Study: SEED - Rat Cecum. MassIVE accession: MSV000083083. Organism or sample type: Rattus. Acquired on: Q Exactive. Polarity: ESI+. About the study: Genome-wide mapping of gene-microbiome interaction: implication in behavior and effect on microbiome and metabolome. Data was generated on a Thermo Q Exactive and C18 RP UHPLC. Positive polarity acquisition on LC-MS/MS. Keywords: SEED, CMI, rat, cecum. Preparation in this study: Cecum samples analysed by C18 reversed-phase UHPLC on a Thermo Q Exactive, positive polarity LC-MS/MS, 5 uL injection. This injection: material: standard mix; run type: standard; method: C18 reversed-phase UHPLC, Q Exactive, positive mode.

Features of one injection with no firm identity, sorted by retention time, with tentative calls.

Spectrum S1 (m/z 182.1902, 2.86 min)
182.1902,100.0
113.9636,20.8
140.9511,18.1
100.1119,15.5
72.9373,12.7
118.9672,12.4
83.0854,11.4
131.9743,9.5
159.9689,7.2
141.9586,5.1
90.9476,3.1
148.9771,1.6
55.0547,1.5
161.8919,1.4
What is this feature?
Composition C12H24N+; not identified further.

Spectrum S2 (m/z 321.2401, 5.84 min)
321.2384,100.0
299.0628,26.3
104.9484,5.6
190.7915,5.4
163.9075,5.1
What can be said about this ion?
Composition C18H34NaO3+; not identified further. Another ion of the same compound would help confirm this.

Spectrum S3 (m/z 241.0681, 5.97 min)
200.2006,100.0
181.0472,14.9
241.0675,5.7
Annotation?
Tentative composition C9H14NaO6+. Some main peaks are unassigned, so the spectrum may be mixed.

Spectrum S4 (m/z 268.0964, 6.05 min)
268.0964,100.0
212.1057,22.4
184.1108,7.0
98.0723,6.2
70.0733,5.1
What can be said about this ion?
Composition C16H14NO3+; not identified further. A better scan would help confirm this.

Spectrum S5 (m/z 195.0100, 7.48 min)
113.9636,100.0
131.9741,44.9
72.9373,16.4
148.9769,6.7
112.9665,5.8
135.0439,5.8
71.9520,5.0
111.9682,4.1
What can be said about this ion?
Reads as inorganic or metal-containing ion. (p = 0.80)

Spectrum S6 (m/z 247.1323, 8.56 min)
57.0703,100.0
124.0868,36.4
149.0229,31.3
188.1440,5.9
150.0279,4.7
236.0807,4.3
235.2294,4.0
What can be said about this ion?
Formula: undetermined. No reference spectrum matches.

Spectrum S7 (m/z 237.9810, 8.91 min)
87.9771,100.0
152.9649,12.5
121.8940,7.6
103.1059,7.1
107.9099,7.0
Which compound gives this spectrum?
Reads as inorganic or metal-containing ion. (p = 0.65)

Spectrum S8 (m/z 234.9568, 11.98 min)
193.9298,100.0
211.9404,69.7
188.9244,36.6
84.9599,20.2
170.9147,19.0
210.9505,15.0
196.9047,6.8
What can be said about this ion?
Reads as inorganic or metal-containing ion. (p = 0.80)
